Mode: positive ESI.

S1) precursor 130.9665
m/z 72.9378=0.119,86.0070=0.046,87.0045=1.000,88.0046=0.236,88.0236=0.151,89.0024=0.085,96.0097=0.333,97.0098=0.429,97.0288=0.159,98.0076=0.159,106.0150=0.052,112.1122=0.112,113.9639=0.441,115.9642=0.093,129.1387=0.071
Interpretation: Unknown. Observed at 28.3 min.

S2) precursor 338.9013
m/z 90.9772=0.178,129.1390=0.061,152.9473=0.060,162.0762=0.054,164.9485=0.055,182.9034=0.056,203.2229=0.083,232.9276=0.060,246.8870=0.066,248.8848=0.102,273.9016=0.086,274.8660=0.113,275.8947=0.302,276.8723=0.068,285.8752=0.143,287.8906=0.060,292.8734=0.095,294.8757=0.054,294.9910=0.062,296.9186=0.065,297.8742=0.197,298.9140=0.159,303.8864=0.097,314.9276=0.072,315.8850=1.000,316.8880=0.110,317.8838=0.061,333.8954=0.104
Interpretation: Reads as inorganic or metal-containing ion. (p = 0.65). Observed at 28.3 min.

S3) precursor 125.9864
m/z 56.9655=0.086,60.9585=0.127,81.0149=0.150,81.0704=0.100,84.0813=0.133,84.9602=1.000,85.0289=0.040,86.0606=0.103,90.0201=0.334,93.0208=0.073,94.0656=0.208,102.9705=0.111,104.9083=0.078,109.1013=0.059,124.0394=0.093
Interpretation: No confident match or formula. Observed at 28.4 min.

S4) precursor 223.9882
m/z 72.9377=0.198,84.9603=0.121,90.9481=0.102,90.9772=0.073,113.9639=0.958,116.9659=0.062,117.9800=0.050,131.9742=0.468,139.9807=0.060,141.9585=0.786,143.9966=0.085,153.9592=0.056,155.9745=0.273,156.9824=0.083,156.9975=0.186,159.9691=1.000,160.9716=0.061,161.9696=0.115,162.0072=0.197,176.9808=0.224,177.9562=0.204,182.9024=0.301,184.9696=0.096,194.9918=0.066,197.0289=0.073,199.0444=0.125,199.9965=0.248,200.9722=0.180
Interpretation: Reads as inorganic or metal-containing ion. (p = 0.80). Observed at 28.4 min.

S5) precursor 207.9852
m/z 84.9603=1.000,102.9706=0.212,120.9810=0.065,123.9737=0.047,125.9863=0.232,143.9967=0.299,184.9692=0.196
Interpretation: Reads as inorganic or metal-containing ion. (p = 0.80). Observed at 28.5 min.

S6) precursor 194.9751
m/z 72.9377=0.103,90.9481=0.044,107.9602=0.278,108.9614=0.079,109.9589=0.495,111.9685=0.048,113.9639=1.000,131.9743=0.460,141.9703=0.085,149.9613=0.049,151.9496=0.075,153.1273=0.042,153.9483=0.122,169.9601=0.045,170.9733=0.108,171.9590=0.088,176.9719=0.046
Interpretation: Reads as inorganic or metal-containing ion. (p = 0.80). Observed at 28.5 min.

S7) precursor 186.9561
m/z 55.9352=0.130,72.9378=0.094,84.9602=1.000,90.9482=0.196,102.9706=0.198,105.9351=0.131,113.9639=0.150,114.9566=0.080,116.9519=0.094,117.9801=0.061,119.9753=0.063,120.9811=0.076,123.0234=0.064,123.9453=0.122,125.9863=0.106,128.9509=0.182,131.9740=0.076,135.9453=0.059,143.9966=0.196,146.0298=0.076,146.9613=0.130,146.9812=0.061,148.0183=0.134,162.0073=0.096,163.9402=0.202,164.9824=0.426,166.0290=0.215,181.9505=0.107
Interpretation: Reads as inorganic or metal-containing ion. (p = 0.80). Observed at 28.5 min.

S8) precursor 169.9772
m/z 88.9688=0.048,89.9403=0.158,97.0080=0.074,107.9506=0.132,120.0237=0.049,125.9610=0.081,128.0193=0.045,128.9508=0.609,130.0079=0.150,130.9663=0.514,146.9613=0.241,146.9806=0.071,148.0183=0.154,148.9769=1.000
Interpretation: Likely iron adduct ion: FeC4H6N2O2+. (p = 0.97). Observed at 28.5 min.

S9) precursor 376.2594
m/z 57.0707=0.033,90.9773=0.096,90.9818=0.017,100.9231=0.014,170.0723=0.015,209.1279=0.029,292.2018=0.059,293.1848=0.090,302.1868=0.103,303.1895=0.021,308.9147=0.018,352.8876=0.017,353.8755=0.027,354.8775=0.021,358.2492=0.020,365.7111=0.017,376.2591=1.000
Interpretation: Tentative composition C21H34N3O3+. This spectrum alone may not be enough to confirm it. Observed at 28.5 min.

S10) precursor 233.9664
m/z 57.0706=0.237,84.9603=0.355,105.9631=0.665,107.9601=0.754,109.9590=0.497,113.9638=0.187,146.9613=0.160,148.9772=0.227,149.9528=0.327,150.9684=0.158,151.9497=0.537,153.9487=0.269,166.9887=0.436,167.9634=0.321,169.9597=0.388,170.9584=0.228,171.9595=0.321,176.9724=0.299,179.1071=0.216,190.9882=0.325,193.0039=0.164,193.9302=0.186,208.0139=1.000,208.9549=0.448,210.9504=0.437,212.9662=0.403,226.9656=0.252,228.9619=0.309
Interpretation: Reads as inorganic or metal-containing ion. (p = 0.80). Observed at 28.5 min.

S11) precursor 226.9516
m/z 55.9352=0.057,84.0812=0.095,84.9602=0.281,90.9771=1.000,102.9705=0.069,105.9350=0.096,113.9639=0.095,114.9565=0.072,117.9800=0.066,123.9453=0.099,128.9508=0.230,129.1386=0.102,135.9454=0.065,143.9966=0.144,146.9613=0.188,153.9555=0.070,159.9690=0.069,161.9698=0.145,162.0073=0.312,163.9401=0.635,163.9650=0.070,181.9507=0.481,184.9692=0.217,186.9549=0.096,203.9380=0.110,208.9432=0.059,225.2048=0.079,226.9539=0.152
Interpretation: Reads as inorganic or metal-containing ion. (p = 0.80). Observed at 28.5 min.

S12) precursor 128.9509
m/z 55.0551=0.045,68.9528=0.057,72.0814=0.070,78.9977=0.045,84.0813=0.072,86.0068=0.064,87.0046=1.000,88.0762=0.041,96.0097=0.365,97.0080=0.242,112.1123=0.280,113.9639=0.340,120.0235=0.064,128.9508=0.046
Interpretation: Unassigned. Observed at 28.6 min.

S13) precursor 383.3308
m/z 69.0704=0.013 = C5H9+,81.0705=0.186 = C6H9+,83.0856=0.017 = C6H11+,90.9770=0.057,95.0859=0.040 = C7H11+,97.0655=0.012 = C6H9O+,107.0495=0.039 = C7H7O+,107.0853=0.013 = C8H11+,109.1016=0.026 = C8H13+,111.1169=0.012 = C8H15+,121.1011=0.013 = C9H13+,123.1166=0.014 = C9H15+,135.1169=0.018 = C10H15+,147.1174=0.015 = C11H15+,157.1011=0.029 = C12H13+,163.1483=0.023 = C12H19+,175.1115=0.019 = C12H15O+,191.1802=0.012 = C14H23+,247.2417=0.025 = C18H31+,269.1342=0.017,275.8648=0.013,275.8975=0.017,307.8672=0.036,325.8787=0.034,335.8631=0.048,337.8627=0.017,365.3198=0.029,383.3303=1.000 = precursor
Interpretation: Likely formula C27H42O ([M+H]+, ion C27H43O+). (p = 0.78). Observed at 28.6 min.
Structure candidates, most likely first: alfacalcidol, C=C1C(=CC=C2CCCC3(C)C2CCC3C(C)CCCC(C)C)CC(O)CC1O as [M+H-H2O]+ 10% | 3,5-cholestadien-7-one, CC(C)CCCC(C)C1CCC2C3C(=O)C=C4C=CCCC4(C)C3CCC12C as [M+H]+ 9% | CC(C)CCCC(C)C1CCC2C3C(C=O)=C4C=CCCC4(C)C3CCC12C as [M+H]+ 7% | 7-Oxocholesterol, CC(C)CCCC(C)C1CCC2C3C(=O)C=C4CC(O)CCC4(C)C3CCC12C as [M+H-H2O]+ 6% | not listed 68%

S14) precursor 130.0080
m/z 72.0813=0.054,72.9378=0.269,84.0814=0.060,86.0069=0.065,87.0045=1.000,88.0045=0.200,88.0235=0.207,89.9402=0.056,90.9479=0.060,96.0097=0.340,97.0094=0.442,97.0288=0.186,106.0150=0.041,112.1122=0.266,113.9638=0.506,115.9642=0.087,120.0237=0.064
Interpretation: Fragments with one fitting formula: 97.0288 C5H5O2+. Observed at 28.6 min.

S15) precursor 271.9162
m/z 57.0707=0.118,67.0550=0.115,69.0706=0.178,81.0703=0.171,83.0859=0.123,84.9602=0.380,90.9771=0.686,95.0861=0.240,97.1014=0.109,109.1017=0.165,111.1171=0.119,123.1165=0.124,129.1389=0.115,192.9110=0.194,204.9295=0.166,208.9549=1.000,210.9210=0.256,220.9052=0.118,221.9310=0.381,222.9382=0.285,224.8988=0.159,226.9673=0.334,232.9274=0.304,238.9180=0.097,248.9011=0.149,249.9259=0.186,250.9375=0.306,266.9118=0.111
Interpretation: Unknown. Observed at 28.6 min.

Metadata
Species: Streptomyces nojiriensis
Mass spectrometer: Q Exactive HF
Study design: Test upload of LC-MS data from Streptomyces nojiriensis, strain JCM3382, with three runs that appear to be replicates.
Strain: JCM3382
Dataset: Test upload 20210730 test Data set
Tags: none
MassIVE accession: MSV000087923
